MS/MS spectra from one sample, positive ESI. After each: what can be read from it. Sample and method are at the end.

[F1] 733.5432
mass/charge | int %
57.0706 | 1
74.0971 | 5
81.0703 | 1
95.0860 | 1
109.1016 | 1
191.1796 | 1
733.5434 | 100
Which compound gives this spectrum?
The ion is C38H78NaO11+. This ion alone may not settle the call. Elutes at 11.0 min.

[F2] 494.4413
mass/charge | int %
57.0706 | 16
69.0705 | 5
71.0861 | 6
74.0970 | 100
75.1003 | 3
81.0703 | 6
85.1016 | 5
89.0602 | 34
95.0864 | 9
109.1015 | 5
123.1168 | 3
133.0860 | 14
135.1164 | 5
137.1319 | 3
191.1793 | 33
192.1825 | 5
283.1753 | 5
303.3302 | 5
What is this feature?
Tentative composition C27H60NO6+. Estimated probability 0.81. Elutes at 10.8 min.
Peaks:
191.1793: C14H23+
109.1015: C8H13+
95.0864: C7H11+
85.1016: C6H13+
81.0703: C6H9+
71.0861: C5H11+
69.0705: C5H9+
57.0706: C4H9+

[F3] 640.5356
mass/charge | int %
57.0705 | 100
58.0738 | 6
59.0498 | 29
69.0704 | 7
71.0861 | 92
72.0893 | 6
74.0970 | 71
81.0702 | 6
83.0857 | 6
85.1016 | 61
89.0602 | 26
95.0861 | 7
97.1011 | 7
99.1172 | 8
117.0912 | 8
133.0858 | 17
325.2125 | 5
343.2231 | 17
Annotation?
Tentative composition C34H74NO9+. Estimated probability 0.51. Elutes at 10.9 min.
Peaks:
117.0912: C6H13O2+
99.1172: C7H15+
97.1011: C7H13+
95.0861: C7H11+
85.1016: C6H13+
83.0857: C6H11+
81.0702: C6H9+
71.0861: C5H11+
69.0704: C5H9+
59.0498: C3H7O+
57.0705: C4H9+

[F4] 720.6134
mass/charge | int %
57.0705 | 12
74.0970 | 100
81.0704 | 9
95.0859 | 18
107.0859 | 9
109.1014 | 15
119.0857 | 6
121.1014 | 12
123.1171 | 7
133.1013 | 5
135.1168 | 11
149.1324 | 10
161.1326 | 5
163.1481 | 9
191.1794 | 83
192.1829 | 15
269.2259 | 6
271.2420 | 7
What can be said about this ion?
Tentative composition C44H82NO6+. This ion alone may not settle the call. Estimated probability 0.75. Elutes at 10.7 min.
Peaks:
271.2420: C20H31+
269.2259: C20H29+
191.1794: C14H23+
163.1481: C12H19+
161.1326: C12H17+
149.1324: C11H17+
119.0857: C9H11+
109.1014: C8H13+
107.0859: C8H11+
95.0859: C7H11+
81.0704: C6H9+
74.0970: C4H12N+
57.0705: C4H9+

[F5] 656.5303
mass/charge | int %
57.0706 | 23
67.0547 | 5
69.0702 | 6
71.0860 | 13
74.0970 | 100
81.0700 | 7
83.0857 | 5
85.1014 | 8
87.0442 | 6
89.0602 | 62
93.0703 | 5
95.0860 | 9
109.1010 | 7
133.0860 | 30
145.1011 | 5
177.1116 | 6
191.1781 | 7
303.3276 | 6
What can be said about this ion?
The ion is C34H74NO10+. A better scan would help confirm this. Estimated probability 0.97. Elutes at 10.6 min.
Peaks:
109.1010: C8H13+
95.0860: C7H11+
93.0703: C7H9+
87.0442: C4H7O2+
85.1014: C6H13+
83.0857: C6H11+
81.0700: C6H9+
71.0860: C5H11+
69.0702: C5H9+
67.0547: C5H7+
57.0706: C4H9+

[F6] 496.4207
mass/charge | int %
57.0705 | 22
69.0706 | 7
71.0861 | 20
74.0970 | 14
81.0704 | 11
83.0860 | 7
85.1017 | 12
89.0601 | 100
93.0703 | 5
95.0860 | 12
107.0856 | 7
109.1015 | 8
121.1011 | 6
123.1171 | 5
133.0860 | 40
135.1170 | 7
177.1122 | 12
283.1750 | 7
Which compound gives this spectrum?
Tentatively 3,6,9,12,15,18-Hexaoxadotriacontan-1-ol, CCCCCCCCCCCCCCOCCOCCOCCOCCOCCOCCO or a related isomer (C26H54O7, [M+NH4]+). Class: Organooxygen compounds. Estimated probability 0.63. Elutes at 10.2 min.
Structure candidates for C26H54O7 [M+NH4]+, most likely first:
3,6,9,12,15,18-Hexaoxadotriacontan-1-ol, CCCCCCCCCCCCCCOCCOCCOCCOCCOCCOCCO 0.63
other 0.37
Peaks:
283.1750: C12H27O7+
109.1015: C8H13+
107.0856: C8H11+
95.0860: C7H11+
93.0703: C7H9+
85.1017: C6H13+
83.0860: C6H11+
81.0704: C6H9+
71.0861: C5H11+
69.0706: C5H9+
57.0705: C4H9+

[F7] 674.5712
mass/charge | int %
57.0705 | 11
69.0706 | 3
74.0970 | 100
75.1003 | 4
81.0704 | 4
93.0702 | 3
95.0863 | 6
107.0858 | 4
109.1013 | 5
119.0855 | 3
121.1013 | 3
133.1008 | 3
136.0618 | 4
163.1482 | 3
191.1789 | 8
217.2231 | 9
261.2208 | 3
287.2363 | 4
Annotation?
Candidate ion formulas, none certain: C42H76NO5+ (score 0.59, explains 57%). Under C42H76NO5+: main product ions: 191.1789 C14H23+, 109.1013 C8H13+, 107.0858 C8H11+, 95.0863 C7H11+, 81.0704 C6H9+, 57.0705 C4H9+. Elutes at 10.6 min.

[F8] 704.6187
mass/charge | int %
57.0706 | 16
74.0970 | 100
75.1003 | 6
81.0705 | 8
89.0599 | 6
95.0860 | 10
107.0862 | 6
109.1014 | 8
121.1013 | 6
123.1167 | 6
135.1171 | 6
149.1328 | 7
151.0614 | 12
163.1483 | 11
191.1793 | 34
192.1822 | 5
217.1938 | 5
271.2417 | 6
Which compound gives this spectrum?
Low-mass fragments fit 163.1483 C12H19+, 151.0614 C6H7N4O+, 149.1328 C11H17+, 109.1014 C8H13+, 95.0860 C7H11+, 89.0599 C4H9O2+. Elutes at 10.9 min.

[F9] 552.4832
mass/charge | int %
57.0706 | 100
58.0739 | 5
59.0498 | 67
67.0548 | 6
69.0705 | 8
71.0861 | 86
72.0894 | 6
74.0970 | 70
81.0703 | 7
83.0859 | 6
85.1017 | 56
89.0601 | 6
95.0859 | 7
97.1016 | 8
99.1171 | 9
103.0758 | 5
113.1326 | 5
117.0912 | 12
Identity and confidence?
Tentative composition C30H66NO7+. Estimated probability 0.81. Elutes at 10.9 min.
Peaks:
117.0912: C6H13O2+
113.1326: C8H17+
103.0758: C5H11O2+
99.1171: C7H15+
97.1016: C7H13+
95.0859: C7H11+
85.1017: C6H13+
83.0859: C6H11+
81.0703: C6H9+
71.0861: C5H11+
69.0705: C5H9+
67.0548: C5H7+
59.0498: C3H7O+
57.0706: C4H9+

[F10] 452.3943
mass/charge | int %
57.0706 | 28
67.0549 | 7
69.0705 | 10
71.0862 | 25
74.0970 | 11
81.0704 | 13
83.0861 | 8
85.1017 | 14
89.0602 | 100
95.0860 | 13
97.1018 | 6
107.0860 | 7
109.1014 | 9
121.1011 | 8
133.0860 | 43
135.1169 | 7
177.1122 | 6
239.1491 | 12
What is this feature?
Tentatively CCCCCCCCCCCCCCOCCOCCOCCOCCOCCO or a related isomer (C24H50O6, [M+NH4]+). Estimated probability 0.51. Elutes at 10.2 min.
Structure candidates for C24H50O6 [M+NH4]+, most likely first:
CCCCCCCCCCCCCCOCCOCCOCCOCCOCCO 0.51
other 0.49
Peaks:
239.1491: C10H23O6+
109.1014: C8H13+
107.0860: C8H11+
97.1018: C7H13+
95.0860: C7H11+
85.1017: C6H13+
83.0861: C6H11+
81.0704: C6H9+
71.0862: C5H11+
69.0705: C5H9+
67.0549: C5H7+
57.0706: C4H9+

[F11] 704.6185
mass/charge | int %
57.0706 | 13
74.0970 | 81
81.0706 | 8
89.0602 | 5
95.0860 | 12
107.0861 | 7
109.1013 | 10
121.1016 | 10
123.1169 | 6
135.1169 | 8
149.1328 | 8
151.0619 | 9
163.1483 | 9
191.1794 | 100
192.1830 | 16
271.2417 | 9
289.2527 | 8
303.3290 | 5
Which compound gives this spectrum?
Low-mass fragments fit 163.1483 C12H19+, 151.0619 C6H7N4O+, 149.1328 C11H17+, 109.1013 C8H13+, 107.0861 C8H11+, 95.0860 C7H11+, 89.0602 C4H9O2+. Elutes at 10.8 min.

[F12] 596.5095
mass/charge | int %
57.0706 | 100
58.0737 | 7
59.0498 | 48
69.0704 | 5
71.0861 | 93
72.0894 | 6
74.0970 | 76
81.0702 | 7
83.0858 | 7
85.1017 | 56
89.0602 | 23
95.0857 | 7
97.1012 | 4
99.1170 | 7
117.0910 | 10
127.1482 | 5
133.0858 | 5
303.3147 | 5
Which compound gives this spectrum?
The ion is C32H70NO8+. A better scan would help confirm this. Estimated probability 0.93. Elutes at 10.9 min.
Peaks:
127.1482: C9H19+
117.0910: C6H13O2+
99.1170: C7H15+
97.1012: C7H13+
95.0857: C7H11+
85.1017: C6H13+
83.0858: C6H11+
81.0702: C6H9+
71.0861: C5H11+
69.0704: C5H9+
59.0498: C3H7O+
57.0706: C4H9+

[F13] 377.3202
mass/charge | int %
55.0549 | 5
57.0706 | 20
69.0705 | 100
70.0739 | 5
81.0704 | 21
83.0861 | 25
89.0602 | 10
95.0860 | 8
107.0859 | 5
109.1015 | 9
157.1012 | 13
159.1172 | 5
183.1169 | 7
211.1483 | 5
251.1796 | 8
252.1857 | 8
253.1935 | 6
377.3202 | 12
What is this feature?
C28H41+; most likely C28H44O2 as [M+H-2H2O]+. No structure assigned. Class: Steroids and steroid derivatives. Estimated probability 0.83. Elutes at 10.3 min.
Structure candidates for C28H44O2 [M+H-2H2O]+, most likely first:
5,6-Epoxyergosterol, CC(C)C(C)C=CC(C)C1CCC2C3=CC4OC45CC(O)CCC5(C)C3CCC21C 0.14
CC(C)C(C)C=CC(C)C1CCC2C3=CCC4(O)CC(O)CCC4(C)C3=CCC21C (in silico) 0.04
CC(C)C(C)C=CC(C)C1CCC2C3=CC(O)C4=CC(O)CCC4(C)C3CCC21C (in silico) 0.04
other 0.78
Peaks:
377.3202: precursor
251.1796: C19H23+
211.1483: C16H19+
183.1169: C14H15+
157.1012: C12H13+
109.1015: C8H13+
107.0859: C8H11+
95.0860: C7H11+
83.0861: C6H11+
81.0704: C6H9+
69.0705: C5H9+
57.0706: C4H9+
55.0549: C4H7+

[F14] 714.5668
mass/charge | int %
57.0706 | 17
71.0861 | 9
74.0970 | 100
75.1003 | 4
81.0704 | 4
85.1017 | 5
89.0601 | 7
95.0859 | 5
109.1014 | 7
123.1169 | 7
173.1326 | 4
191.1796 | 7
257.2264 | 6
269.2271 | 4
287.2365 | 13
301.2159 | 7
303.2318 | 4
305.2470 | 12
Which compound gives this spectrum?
Tentative composition C44H76NO6+. Estimated probability 0.60. Elutes at 10.7 min.
Peaks:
305.2470: C20H33O2+
303.2318: C20H31O2+
301.2159: C20H29O2+
287.2365: C20H31O+
269.2271: C20H29+
257.2264: C19H29+
191.1796: C14H23+
173.1326: C13H17+
109.1014: C8H13+
95.0859: C7H11+
85.1017: C6H13+
81.0704: C6H9+
71.0861: C5H11+
57.0706: C4H9+

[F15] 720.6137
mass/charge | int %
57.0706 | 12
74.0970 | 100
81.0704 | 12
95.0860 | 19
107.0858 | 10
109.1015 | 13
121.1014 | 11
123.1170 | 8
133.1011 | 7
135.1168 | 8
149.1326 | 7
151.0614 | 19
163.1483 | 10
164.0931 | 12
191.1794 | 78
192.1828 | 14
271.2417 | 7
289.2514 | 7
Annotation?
Low-mass fragments fit 164.0931 C7H10N5+, 163.1483 C12H19+, 151.0614 C6H7N4O+, 149.1326 C11H17+, 109.1015 C8H13+, 107.0858 C8H11+, 95.0860 C7H11+, 81.0704 C6H9+. Elutes at 10.4 min.

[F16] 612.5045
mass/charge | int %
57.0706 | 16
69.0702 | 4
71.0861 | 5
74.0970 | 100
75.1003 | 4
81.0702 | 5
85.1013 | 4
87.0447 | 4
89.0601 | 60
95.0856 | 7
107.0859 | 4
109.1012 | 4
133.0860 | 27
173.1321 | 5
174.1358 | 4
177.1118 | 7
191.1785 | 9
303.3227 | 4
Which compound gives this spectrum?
Tentative composition C32H70NO9+. Estimated probability 0.85. Elutes at 10.6 min.
Peaks:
173.1321: C13H17+
109.1012: C8H13+
95.0856: C7H11+
87.0447: C4H7O2+
81.0702: C6H9+
71.0861: C5H11+
57.0706: C4H9+

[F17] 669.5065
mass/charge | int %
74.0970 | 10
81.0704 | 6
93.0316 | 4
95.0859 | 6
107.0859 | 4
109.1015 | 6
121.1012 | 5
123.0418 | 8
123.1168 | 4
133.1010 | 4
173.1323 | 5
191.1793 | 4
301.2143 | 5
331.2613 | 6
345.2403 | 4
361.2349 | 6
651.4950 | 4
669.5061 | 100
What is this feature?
Low-mass fragments fit 173.1323 C13H17+, 109.1015 C8H13+, 107.0859 C8H11+, 95.0859 C7H11+, 81.0704 C6H9+, 74.0970 C4H12N+. Elutes at 10.1 min.

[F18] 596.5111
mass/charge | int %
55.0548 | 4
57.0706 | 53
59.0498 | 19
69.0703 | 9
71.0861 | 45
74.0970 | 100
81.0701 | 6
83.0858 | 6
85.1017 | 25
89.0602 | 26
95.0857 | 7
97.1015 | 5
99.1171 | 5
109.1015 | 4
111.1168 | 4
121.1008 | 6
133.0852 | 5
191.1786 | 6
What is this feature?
Tentative composition C32H70NO8+. A better scan would help confirm this. Estimated probability 0.86. Elutes at 10.8 min.
Peaks:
111.1168: C8H15+
109.1015: C8H13+
99.1171: C7H15+
97.1015: C7H13+
95.0857: C7H11+
85.1017: C6H13+
83.0858: C6H11+
81.0701: C6H9+
71.0861: C5H11+
69.0703: C5H9+
59.0498: C3H7O+
57.0706: C4H9+

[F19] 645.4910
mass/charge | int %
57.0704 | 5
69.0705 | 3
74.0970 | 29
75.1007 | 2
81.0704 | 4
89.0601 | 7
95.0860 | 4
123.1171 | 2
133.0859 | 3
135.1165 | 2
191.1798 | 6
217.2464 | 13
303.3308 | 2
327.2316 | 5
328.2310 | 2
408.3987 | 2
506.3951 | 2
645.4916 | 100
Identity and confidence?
The ion is C34H70NaO9+. This ion alone may not settle the call. Elutes at 10.9 min.

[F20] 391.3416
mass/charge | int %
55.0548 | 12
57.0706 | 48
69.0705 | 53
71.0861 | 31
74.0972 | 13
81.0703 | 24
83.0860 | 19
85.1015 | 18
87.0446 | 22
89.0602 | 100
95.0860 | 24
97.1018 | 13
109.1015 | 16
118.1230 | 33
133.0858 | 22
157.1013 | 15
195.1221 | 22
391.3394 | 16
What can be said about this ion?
Tentative composition C22H47O5+. Estimated probability 0.60. Elutes at 10.3 min.
Structure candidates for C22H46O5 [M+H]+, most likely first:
1-[2-[2-(2-hydroxyethoxy)ethoxy]ethoxy]hexadecan-2-ol, CCCCCCCCCCCCCCC(O)COCCOCCOCCO 0.13
CCCCCCCC(O)(CCCCCCC)COCCOCCOCCO 0.07
2-[2-[2-(2-tetradecan-6-yloxyethoxy)ethoxy]ethoxy]ethanol, CCCCCCCCC(CCCCC)OCCOCCOCCOCCO 0.05
2-[2-[2-(2-tetradecoxyethoxy)ethoxy]ethoxy]ethanol, CCCCCCCCCCCCCCOCCOCCOCCOCCO 0.05
2-[2-[2-(2-tetradecan-4-yloxyethoxy)ethoxy]ethoxy]ethanol, CCCCCCCCCCC(CCC)OCCOCCOCCOCCO 0.04
other 0.66
Peaks:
391.3394: precursor
195.1221: C8H19O5+
109.1015: C8H13+
97.1018: C7H13+
95.0860: C7H11+
87.0446: C4H7O2+
85.1015: C6H13+
83.0860: C6H11+
81.0703: C6H9+
71.0861: C5H11+
69.0705: C5H9+
57.0706: C4H9+
55.0548: C4H7+

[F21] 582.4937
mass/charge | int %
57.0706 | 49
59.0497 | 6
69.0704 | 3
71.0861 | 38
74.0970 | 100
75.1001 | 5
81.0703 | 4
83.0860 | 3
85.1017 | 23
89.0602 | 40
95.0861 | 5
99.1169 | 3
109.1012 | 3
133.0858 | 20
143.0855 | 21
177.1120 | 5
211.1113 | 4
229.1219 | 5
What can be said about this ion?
Tentative composition C31H68NO8+. Estimated probability 0.66. Elutes at 10.8 min.
Peaks:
143.0855: C11H11+
95.0861: C7H11+
85.1017: C6H13+
71.0861: C5H11+
59.0497: C3H7O+
57.0706: C4H9+

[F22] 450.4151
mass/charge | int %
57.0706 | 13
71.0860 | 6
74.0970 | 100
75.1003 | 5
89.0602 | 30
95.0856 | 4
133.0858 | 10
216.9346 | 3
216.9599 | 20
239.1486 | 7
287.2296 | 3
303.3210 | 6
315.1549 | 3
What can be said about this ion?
Tentative composition C25H56NO5+. Estimated probability 0.66. Elutes at 10.8 min.
Peaks:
95.0856: C7H11+
71.0860: C5H11+
57.0706: C4H9+

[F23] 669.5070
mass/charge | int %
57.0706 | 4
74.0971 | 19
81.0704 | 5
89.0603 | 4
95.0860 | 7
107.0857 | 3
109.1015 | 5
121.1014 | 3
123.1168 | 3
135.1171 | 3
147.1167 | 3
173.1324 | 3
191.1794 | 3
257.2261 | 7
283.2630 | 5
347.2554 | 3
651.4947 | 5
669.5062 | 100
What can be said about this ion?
Low-mass fragments fit 173.1324 C13H17+, 109.1015 C8H13+, 107.0857 C8H11+, 95.0860 C7H11+, 89.0603 C4H9O2+, 81.0704 C6H9+. Possible markers: 89.0603 (polyethylene glycol unit). Elutes at 10.3 min.

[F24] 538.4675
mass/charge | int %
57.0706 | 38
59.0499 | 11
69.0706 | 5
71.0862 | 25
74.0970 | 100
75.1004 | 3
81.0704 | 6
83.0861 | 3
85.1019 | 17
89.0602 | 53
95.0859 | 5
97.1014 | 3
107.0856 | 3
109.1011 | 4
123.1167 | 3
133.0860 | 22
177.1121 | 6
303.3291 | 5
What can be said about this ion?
Tentative composition C29H64NO7+. Estimated probability 0.80. Elutes at 10.8 min.
Peaks:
109.1011: C8H13+
95.0859: C7H11+
85.1019: C6H13+
81.0704: C6H9+
71.0862: C5H11+
69.0706: C5H9+
59.0499: C3H7O+
57.0706: C4H9+

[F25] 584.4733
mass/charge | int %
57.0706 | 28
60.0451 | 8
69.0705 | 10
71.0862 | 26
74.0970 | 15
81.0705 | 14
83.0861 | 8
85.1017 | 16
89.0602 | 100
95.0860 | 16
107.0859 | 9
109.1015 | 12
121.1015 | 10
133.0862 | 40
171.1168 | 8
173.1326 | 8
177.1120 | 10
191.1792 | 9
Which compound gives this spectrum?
Tentatively CCCCCCCCCCCCCCOCCOCCOCCOCCOCCOCCOCCOCCO or a related isomer (C30H62O9, [M+NH4]+). Estimated probability 0.51. Elutes at 10.1 min.
Structure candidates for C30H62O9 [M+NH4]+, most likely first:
CCCCCCCCCCCCCCOCCOCCOCCOCCOCCOCCOCCOCCO 0.38
other 0.62
Peaks:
191.1792: C14H23+
177.1120: C8H17O4+
173.1326: C13H17+
171.1168: C13H15+
109.1015: C8H13+
107.0859: C8H11+
95.0860: C7H11+
89.0602: C4H9O2+
85.1017: C6H13+
83.0861: C6H11+
81.0705: C6H9+
71.0862: C5H11+
69.0705: C5H9+
57.0706: C4H9+

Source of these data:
Source given for the study: environmental samples
Mass spectrometer: Q Exactive HF
Preparation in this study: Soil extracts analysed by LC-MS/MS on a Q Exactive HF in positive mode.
Material: forest soil
Setting: forest
Method: positive mode LC-MS/MS, Q Exactive HF
Dataset: Tuebingen Forest Soil Meta-Metabolome
